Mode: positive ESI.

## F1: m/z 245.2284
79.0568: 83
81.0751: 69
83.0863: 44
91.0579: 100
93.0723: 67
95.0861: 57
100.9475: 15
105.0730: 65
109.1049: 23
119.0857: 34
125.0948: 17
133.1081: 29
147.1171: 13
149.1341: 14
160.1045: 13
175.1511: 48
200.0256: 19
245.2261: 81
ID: Ion formula probably C18H29+. Another ion of the same compound would help confirm this. Some main peaks are unassigned, so the spectrum may be mixed. tR 3.3 min.

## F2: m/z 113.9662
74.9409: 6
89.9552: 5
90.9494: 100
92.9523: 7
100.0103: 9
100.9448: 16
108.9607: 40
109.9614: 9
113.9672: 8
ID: Reads as inorganic or metal-containing ion. This scan alone may not settle the call. tR 3.3 min.

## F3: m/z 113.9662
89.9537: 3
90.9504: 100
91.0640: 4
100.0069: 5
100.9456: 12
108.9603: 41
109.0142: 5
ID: Reads as inorganic or metal-containing ion. This scan alone may not settle the call. tR 3.3 min.

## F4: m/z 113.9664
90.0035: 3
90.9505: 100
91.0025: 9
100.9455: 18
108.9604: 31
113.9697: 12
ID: Probably not a sample metabolite as such: iron adduct ion, FeC2H4NO+. tR 3.4 min.

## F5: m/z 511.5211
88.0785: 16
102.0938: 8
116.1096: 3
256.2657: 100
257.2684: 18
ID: Composition C32H67N2O2+; not identified further. This scan alone may not settle the call. tR 3.4 min.
Fragment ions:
m/z 256.2657 C16H34NO+

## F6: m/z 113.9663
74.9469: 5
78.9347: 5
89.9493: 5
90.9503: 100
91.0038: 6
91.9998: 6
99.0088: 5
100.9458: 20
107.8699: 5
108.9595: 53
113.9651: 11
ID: Reads as inorganic or metal-containing ion. This scan alone may not settle the call. tR 3.4 min.

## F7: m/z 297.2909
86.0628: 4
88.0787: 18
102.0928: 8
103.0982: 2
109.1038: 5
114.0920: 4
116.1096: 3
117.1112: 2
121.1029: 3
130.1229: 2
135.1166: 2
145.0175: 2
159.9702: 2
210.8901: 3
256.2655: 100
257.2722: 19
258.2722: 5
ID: Ion formula probably C18H37N2O+. tR 3.4 min.
Fragment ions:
m/z 102.0928 C5H12NO+
m/z 114.0920 C6H12NO+
m/z 256.2655 C16H34NO+

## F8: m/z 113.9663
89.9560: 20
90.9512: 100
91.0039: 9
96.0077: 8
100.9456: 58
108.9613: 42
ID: Reads as inorganic or metal-containing ion. This scan alone may not settle the call. tR 3.4 min.

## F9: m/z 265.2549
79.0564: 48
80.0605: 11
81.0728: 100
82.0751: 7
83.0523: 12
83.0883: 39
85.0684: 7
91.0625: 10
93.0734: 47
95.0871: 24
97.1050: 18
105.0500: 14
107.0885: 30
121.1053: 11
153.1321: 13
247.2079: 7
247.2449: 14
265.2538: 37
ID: Composition C18H33O+; not identified further. Some main peaks are unassigned, so the spectrum may be mixed. tR 3.4 min.

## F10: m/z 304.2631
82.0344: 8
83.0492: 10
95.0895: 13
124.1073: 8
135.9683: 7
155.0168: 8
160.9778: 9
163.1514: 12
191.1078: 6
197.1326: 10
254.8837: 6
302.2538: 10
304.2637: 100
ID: Ion formula probably C20H34NO+. This scan alone may not settle the call. tR 3.4 min.

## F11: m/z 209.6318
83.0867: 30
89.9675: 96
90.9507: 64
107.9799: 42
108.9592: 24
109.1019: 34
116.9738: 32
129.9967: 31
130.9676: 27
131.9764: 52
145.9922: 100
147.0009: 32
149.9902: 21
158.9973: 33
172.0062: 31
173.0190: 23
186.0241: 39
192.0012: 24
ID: No confident formula. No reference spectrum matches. tR 3.4 min.

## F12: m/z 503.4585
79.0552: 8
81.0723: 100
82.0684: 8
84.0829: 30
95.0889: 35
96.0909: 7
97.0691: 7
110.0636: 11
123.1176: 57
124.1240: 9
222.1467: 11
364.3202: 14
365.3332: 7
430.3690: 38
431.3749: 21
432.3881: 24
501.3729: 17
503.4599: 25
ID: No confident formula. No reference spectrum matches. tR 3.4 min.

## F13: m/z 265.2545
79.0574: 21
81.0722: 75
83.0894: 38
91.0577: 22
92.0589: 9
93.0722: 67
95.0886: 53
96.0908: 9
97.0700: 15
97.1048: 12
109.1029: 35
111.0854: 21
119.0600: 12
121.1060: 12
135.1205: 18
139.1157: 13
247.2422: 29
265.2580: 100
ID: No confident formula. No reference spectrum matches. tR 3.4 min.

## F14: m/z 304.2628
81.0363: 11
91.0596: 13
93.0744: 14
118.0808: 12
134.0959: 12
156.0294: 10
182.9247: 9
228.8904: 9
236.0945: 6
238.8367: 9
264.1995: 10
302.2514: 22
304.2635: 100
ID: Ion formula probably C20H34NO+. This scan alone may not settle the call. tR 3.4 min.

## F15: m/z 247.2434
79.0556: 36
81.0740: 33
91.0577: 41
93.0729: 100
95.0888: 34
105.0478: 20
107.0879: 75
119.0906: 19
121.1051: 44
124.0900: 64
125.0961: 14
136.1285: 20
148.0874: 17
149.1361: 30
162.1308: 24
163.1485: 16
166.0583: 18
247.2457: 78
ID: No confident formula. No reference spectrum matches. tR 3.4 min.

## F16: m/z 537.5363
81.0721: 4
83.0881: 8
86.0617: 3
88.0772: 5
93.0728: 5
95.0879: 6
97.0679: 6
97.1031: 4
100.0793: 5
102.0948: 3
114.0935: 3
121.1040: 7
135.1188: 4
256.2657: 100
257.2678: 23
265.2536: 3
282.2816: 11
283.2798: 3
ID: Tentative formulas, best first: C34H69N2O2+ (36% of fragment height). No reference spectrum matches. tR 3.4 min.

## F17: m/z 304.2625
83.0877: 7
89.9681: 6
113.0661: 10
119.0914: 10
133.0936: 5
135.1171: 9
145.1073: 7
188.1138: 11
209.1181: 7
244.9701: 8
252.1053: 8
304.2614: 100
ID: Ion formula probably C20H34NO+. This scan alone may not settle the call. tR 3.5 min.

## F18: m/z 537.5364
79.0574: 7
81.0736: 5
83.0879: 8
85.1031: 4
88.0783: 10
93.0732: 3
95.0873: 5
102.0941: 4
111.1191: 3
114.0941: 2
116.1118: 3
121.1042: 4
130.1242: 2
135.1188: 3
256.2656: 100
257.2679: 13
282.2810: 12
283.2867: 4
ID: Tentative formulas, best first: C34H69N2O2+ (33% of fragment height). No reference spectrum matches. tR 3.5 min.

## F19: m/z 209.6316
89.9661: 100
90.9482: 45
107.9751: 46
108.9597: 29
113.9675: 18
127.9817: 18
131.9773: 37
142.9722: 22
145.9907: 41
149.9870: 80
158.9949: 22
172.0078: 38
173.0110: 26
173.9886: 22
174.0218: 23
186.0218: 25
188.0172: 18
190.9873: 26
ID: No confident formula. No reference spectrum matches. tR 3.5 min.

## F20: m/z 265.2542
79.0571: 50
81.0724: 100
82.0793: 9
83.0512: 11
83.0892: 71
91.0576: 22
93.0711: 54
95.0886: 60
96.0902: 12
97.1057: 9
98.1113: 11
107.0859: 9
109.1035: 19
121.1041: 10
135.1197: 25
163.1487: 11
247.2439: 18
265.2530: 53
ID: Composition C18H33O+; not identified further. Some main peaks are unassigned, so the spectrum may be mixed. tR 3.5 min.

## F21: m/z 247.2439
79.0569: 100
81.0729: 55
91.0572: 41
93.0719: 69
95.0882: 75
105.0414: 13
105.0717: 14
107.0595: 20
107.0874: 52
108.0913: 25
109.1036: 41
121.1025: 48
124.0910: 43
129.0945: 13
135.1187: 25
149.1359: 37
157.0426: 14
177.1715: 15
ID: No confident formula. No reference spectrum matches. tR 3.5 min.

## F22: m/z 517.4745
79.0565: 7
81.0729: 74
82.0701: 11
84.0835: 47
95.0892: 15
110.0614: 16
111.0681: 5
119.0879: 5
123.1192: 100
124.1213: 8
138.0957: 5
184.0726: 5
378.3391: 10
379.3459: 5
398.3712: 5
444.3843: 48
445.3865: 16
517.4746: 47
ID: Ion formula probably C33H61N2O2+. Some main peaks are unassigned, so the spectrum may be mixed. tR 3.5 min.

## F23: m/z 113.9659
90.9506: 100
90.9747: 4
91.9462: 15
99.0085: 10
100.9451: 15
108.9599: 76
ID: Reads as inorganic or metal-containing ion. This scan alone may not settle the call. tR 3.5 min.

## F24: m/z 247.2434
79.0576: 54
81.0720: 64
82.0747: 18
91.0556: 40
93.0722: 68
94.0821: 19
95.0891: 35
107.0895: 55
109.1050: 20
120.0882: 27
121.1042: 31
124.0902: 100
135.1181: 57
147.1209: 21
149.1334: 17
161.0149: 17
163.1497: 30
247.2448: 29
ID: Composition C18H31+; not identified further. This scan alone may not settle the call. Some main peaks are unassigned, so the spectrum may be mixed. tR 3.5 min.

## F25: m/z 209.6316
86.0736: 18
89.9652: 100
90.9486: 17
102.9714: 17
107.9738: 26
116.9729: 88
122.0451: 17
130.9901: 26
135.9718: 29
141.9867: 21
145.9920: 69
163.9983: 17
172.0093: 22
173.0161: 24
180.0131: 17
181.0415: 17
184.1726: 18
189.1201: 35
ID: No confident formula. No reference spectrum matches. tR 3.5 min.

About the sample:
Instrument: maXis
Run type: pooled QC
Study: Molecular changes associated with cutaneous leishmaniasis
Keywords: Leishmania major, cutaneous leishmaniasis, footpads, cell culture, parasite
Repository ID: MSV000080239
